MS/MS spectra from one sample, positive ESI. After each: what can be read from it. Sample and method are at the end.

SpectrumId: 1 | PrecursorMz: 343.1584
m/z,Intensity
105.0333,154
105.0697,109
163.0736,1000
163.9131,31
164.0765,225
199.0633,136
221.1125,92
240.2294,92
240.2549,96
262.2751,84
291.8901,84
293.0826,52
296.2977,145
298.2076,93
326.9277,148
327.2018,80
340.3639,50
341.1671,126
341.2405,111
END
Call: [M+H]+ of C20H22O5; a weak lead is Di(propylene glycol) dibenzoate, CC(COCC(C)OC(=O)c1ccccc1)OC(=O)c1ccccc1 or something close to it. A better scan would help confirm this. Observed at 365 s.
Chance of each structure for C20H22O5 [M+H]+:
- Di(propylene glycol) dibenzoate, CC(COCC(C)OC(=O)c1ccccc1)OC(=O)c1ccccc1: 0.42
- 3-(3-benzoyloxypropoxy)propyl benzoate, O=C(OCCCOCCCOC(=O)c1ccccc1)c1ccccc1: 0.07
- 2-(2-benzoyloxypropoxy)propyl benzoate, CC(COC(=O)c1ccccc1)OCC(C)OC(=O)c1ccccc1: 0.07
- none of these: 0.44
Peak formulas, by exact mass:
- 163.0736 C10H11O2+
- 105.0697 C8H9+
- 105.0333 C7H5O+

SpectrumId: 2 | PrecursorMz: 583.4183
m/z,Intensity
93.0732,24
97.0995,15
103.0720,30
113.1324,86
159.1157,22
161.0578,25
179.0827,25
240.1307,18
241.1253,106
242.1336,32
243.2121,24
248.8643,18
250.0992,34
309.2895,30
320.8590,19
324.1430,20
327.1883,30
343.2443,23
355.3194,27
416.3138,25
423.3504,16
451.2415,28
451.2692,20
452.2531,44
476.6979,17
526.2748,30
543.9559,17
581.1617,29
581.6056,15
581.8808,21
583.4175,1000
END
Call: Small ions: 113.1324 C8H17+, 97.0995 C7H13+. Observed at 513 s.

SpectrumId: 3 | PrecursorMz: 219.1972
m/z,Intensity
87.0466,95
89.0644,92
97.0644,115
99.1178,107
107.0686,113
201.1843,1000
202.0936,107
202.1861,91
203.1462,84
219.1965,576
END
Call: Ion formula probably C12H27O3+. Observed at 377 s.
Chance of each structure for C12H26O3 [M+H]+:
- 8,8-Dimethoxy-2,6-dimethyl-2-octanol, COC(CC(C)CCCC(C)(C)O)OC: 0.30
- none of these: 0.70
Peak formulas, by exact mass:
- 219.1965 C12H27O3+ (precursor)
- 201.1843 C12H25O2+ (loss of H2O)
- 107.0686 C4H11O3+
- 99.1178 C7H15+
- 97.0644 C6H9O+

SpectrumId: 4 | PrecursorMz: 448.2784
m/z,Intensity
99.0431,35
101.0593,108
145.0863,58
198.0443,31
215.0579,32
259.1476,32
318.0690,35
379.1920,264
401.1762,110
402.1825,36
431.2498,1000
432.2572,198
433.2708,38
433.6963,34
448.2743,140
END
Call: Formula candidates: C24H38N3O5+, score 0.19; C22H39N3NaO5+, score 0.11. Precursor loses NH3 to 431.2498. Observed at 135 s.

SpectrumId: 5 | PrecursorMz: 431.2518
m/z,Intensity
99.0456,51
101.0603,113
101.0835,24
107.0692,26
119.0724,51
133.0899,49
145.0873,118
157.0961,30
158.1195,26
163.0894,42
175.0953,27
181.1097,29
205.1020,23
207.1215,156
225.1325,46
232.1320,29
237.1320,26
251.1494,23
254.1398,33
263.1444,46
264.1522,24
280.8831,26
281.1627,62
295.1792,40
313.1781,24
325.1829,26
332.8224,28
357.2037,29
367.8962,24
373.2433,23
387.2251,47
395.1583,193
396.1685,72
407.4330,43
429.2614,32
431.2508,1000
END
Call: Small ions: 158.1195 C8H16NO2+, 107.0692 C4H11O3+. Observed at 134 s.

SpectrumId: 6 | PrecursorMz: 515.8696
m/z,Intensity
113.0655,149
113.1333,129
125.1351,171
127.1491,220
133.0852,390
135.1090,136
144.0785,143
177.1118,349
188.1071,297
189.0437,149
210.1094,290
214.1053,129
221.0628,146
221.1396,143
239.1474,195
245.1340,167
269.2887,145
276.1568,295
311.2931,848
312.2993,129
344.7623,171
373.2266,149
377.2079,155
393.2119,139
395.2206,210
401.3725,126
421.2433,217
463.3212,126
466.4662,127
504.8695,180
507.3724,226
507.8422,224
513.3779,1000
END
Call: Small ions: 127.1491 C9H19+, 113.1333 C8H17+. Observed at 464 s.

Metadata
Sample origin: Homo sapiens
Mass spectrometer: maXis
Preparation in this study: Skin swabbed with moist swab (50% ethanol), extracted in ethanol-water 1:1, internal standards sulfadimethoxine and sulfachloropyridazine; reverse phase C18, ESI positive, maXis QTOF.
Extract: ethanol-water 1:1
Material: facial skin swab
Clinical group: healthy
Method: C18 reverse phase, ESI positive, maXis
Dataset: Shiseido skin samples
Accession: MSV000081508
